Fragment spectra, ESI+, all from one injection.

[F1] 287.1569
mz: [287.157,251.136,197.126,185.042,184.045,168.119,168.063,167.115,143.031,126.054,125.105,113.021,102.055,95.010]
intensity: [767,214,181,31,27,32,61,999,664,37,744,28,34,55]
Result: Precursor loses 2 H2O to 251.136, C6H10O5 to 125.105. Fragment formulas: 197.126 C8H18N2NaO2+, 167.115 C7H16N2NaO+, 143.031 C4H8NaO4+, 125.105 C5H14N2Na+. Best ion formula, uncertain: C11H24N2NaO5+. (p = 0.51). Observed at 0.3 min.

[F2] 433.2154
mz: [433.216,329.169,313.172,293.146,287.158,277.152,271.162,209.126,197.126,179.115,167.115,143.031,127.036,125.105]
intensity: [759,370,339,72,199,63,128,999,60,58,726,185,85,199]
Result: Precursor loses C6H10O4 to 287.158, C6H10O5 to 271.162. C17H34N2NaO9+; most likely C17H34N2O9 as [M+Na]+. No structure assigned. This ion alone may not settle the call. (p = 0.86). Observed at 0.3 min.

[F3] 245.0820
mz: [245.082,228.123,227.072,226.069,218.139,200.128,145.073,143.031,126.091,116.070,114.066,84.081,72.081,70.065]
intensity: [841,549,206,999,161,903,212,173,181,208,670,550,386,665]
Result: C8H15NNaO6+; most likely C8H15NO6 as [M+Na]+. No structure assigned. Likely class: Organooxygen compounds. The selected precursor is its M+1 isotope peak. (p = 0.84). Observed at 0.3 min.

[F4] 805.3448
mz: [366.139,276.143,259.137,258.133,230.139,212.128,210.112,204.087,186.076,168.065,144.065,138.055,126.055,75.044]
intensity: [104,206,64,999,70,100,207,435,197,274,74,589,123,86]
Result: By mass alone: 168.065 C8H10NO3+, 144.065 C6H10NO3+, 138.055 C7H8NO2+, 126.055 C6H8NO2+, 75.044 C3H7O2+. Observed at 0.4 min.

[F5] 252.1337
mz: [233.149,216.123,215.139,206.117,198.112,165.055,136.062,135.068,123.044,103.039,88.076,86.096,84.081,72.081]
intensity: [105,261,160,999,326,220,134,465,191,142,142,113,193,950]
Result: By mass alone: 123.044 C7H7O2+, 103.039 C4H7O3+, 88.076 C4H10NO+, 84.081 C5H10N+, 72.081 C4H10N+. Often a marker: 84.081 (lysine or pipecolate immonium); isomers are possible. Formula candidates: C12H18N3O3+ 0.35. Observed at 0.4 min.

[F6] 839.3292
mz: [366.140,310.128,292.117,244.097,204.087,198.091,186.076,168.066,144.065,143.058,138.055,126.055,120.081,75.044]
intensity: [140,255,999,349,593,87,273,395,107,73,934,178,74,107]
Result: By mass alone: 168.066 C8H10NO3+, 144.065 C6H10NO3+, 138.055 C7H8NO2+, 126.055 C6H8NO2+, 75.044 C3H7O2+. Observed at 0.5 min.

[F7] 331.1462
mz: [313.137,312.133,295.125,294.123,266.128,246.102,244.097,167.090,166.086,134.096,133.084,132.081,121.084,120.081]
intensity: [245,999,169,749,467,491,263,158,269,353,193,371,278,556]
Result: By mass alone: 134.096 C9H12N+, 132.081 C9H10N+, 120.081 C8H10N+. Often a marker: 120.081 (phenylalanine immonium); isomers are possible. Observed at 0.5 min.

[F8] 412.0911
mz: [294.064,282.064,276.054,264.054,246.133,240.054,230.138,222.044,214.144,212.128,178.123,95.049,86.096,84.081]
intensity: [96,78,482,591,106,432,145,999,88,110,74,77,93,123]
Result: Formula candidates: C14H22NO11S+ 0.72. If C14H22NO11S+: main product ions: 264.054 C9H14NO6S+, 222.044 C7H12NO5S+. Observed at 0.6 min.

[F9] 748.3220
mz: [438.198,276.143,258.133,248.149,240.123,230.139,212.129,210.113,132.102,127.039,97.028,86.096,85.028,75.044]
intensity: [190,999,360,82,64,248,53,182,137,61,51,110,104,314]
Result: C30H54NO20+; most likely C30H53NO20 as [M+H]+. No structure assigned. (p = 0.73). Observed at 0.6 min.

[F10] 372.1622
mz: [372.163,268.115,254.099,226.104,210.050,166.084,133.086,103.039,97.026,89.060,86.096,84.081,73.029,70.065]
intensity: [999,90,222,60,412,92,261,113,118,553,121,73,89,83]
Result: Precursor loses C6H10O4 to 226.104. By mass alone: 103.039 C4H7O3+, 89.060 C4H9O2+, 86.096 C5H12N+, 73.029 C3H5O2+, 70.065 C4H8N+. Often a marker: 89.060 (polyethylene glycol unit), 86.096 (leucine or isoleucine immonium); isomers are possible. Formula candidates: C15H27NNaO8+ 0.10. Observed at 0.6 min.

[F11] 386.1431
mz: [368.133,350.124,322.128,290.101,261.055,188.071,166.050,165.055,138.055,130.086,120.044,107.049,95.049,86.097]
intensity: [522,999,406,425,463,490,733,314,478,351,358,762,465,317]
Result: Precursor loses H2O to 368.133, CH2O2 + H2O to 322.128. Formula candidates: C17H24NO9+ 0.89. Top candidate: [M+H]+ of C17H23NO9. If C17H24NO9+: fragment formulas: 350.124 C17H20NO7+, 166.050 C8H8NO3+, 107.049 C7H7O+. Observed at 0.7 min.

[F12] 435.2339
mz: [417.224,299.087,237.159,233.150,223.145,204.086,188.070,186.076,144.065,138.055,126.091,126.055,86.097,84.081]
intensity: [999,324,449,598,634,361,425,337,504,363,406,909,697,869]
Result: Precursor loses H2O to 417.224. Formula candidates: C19H35N2O9+ 0.51. Top candidate: [M+H]+ of C19H34N2O9. If C19H35N2O9+: fragments: 417.224 C19H33N2O8+, 126.055 C6H8NO2+, 84.081 C5H10N+. Observed at 0.9 min.

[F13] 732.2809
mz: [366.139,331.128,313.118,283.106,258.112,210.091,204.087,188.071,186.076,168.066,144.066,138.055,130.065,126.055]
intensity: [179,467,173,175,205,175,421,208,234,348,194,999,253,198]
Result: By mass alone: 168.066 C8H10NO3+, 144.066 C6H10NO3+, 138.055 C7H8NO2+, 130.065 C9H8N+. Often a marker: 130.065 (indole methylene); isomers are possible. Formula candidates: C31H46N3O17+ 0.09. Observed at 0.9 min.

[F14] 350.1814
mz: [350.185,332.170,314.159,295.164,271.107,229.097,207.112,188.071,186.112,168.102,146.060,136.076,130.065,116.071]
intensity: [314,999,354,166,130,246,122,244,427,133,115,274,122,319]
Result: Formula candidates: C15H28NO8+ 0.70. Top candidate: [M+H]+ of C15H27NO8. If C15H28NO8+: main product ions: 332.170 C15H26NO7+, 314.159 C15H24NO6+, 186.112 C9H16NO3+. Observed at 0.9 min.

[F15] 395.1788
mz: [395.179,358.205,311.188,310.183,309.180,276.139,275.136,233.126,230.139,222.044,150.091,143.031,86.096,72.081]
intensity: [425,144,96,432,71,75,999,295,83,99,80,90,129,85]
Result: Precursor loses C6H10O5 to 233.126. Best ion formula, uncertain: C17H28N2NaO7+. This ion alone may not settle the call. (p = 0.88). Observed at 1.0 min.

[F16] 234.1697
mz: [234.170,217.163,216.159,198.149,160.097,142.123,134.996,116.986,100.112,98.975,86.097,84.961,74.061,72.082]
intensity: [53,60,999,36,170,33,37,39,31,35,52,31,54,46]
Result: Precursor loses H2O to 216.159. Peaks explained: 216.159 C11H22NO3+, 160.097 C7H14NO3+. C11H24NO4+; most likely C11H23NO4 as [M+H]+. No structure assigned. (p = 0.86). Observed at 1.0 min.

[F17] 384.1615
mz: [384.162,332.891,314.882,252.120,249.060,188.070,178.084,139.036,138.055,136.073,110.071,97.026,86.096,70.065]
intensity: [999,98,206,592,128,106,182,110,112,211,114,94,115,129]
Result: Precursor loses C5H8O4 to 252.120. By mass alone: 110.071 C5H8N3+, 86.096 C5H12N+, 70.065 C4H8N+. Often a marker: 110.071 (histidine immonium), 86.096 (leucine or isoleucine immonium), 70.065 (proline immonium); isomers are possible. Observed at 1.0 min.

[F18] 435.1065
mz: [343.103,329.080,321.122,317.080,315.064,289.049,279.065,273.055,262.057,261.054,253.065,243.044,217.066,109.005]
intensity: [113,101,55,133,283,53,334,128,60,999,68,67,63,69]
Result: Precursor loses C6H10O5 to 273.055. Best ion formula, uncertain: C24H19O8+. (p = 0.84). Observed at 1.4 min.

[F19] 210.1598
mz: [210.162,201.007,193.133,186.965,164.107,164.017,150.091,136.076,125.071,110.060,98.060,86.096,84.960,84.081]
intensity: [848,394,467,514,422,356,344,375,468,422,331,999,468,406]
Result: Precursor loses NH3 to 193.133. By mass alone: 164.107 C10H14NO+, 125.071 C6H9N2O+, 110.060 C6H8NO+, 86.096 C5H12N+, 84.081 C5H10N+. Often a marker: 86.096 (leucine or isoleucine immonium), 84.081 (lysine or pipecolate immonium); isomers are possible. Observed at 1.6 min.

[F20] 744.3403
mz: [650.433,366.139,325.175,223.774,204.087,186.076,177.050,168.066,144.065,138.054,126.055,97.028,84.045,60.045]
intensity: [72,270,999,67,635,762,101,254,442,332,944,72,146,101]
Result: By mass alone: 168.066 C8H10NO3+, 144.065 C6H10NO3+, 126.055 C6H8NO2+, 84.045 C4H6NO+, 60.045 C2H6NO+. Observed at 1.7 min.

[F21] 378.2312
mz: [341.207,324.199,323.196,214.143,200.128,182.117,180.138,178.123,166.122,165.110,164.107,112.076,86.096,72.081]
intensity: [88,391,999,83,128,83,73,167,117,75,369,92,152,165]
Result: C17H33N2O7+; most likely C17H32N2O7 as [M+H]+. No structure assigned. The selected precursor is its M+1 isotope peak. (p = 0.80). Observed at 1.7 min.

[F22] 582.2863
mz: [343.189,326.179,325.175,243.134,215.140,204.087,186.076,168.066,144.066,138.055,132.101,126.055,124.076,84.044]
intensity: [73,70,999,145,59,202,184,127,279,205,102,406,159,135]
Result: By mass alone: 144.066 C6H10NO3+, 138.055 C7H8NO2+, 126.055 C6H8NO2+, 124.076 C7H10NO+, 84.044 C4H6NO+. Formula candidates: C24H44N3O13+ 0.11. Observed at 1.8 min.

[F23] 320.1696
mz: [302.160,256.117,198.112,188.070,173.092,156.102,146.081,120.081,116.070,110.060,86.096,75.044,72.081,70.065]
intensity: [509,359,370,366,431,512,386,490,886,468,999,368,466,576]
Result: Precursor loses H2O to 302.160. Main product ions: 156.102 C8H14NO2+, 116.070 C5H10NO2+, 86.096 C5H12N+, 70.065 C4H8N+. Best ion formula, uncertain: C14H26NO7+. (p = 0.90). Observed at 1.9 min.

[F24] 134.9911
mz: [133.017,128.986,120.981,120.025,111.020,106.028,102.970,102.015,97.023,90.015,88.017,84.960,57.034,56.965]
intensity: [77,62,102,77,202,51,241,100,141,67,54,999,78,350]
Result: Likely inorganic or metal-containing ion. A better scan would help confirm this. (p = 0.78). Observed at 1.9 min.

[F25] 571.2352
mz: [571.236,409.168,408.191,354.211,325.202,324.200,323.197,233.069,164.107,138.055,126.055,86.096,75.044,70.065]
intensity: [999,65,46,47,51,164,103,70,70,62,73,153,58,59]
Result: By mass alone: 138.055 C7H8NO2+, 126.055 C6H8NO2+, 86.096 C5H12N+, 75.044 C3H7O2+, 70.065 C4H8N+. Often a marker: 86.096 (leucine or isoleucine immonium), 70.065 (proline immonium); isomers are possible. Observed at 2.2 min.

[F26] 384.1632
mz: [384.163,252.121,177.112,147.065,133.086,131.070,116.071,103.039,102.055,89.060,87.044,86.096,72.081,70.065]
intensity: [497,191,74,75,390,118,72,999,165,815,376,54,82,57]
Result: Precursor loses C5H8O4 to 252.121. By mass alone: 131.070 C6H11O3+, 103.039 C4H7O3+, 102.055 C4H8NO2+, 89.060 C4H9O2+, 87.044 C4H7O2+. Often a marker: 89.060 (polyethylene glycol unit); isomers are possible. Formula candidates: C18H26NO8+ 0.14. Observed at 2.3 min.

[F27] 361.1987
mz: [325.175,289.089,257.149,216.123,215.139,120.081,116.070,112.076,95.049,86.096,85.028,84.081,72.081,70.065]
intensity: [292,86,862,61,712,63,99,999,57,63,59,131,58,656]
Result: By mass alone: 116.070 C5H10NO2+, 112.076 C6H10NO+, 86.096 C5H12N+, 84.081 C5H10N+, 70.065 C4H8N+. Often a marker: 70.065 (proline immonium); isomers are possible. Observed at 2.5 min.

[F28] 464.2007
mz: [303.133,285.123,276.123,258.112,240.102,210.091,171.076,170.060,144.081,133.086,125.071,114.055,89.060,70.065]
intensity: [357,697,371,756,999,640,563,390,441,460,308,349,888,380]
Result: Peaks explained: 240.102 C15H14NO2+, 89.060 C4H9O2+. C22H30N3O8+; most likely C22H29N3O8 as [M+H]+. No structure assigned. (p = 0.86). Observed at 2.5 min.
Chance of each structure for C22H29N3O8 [M+H]+: O=C(CNC(Cc1c[nH]c2ccccc12)C(=O)N1CCCC1C(=O)O)C(O)C(O)C(O)CO (in silico) 0.08; NC(Cc1cn(C2OC(CO)C(O)C(O)C2O)c2ccccc12)C(=O)N1CCCC1C(=O)O (in silico) 0.03; not listed 0.89

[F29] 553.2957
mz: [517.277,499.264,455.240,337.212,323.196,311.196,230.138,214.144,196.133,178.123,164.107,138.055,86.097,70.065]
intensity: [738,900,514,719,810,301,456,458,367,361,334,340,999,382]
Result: Precursor loses 3 H2O to 499.264. By mass alone: 164.107 C10H14NO+, 138.055 C7H8NO2+, 86.097 C5H12N+, 70.065 C4H8N+. Often a marker: 86.097 (leucine or isoleucine immonium), 70.065 (proline immonium); isomers are possible. Observed at 2.6 min.

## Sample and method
Organism: Homo sapiens
MS platform: Q Exactive
Study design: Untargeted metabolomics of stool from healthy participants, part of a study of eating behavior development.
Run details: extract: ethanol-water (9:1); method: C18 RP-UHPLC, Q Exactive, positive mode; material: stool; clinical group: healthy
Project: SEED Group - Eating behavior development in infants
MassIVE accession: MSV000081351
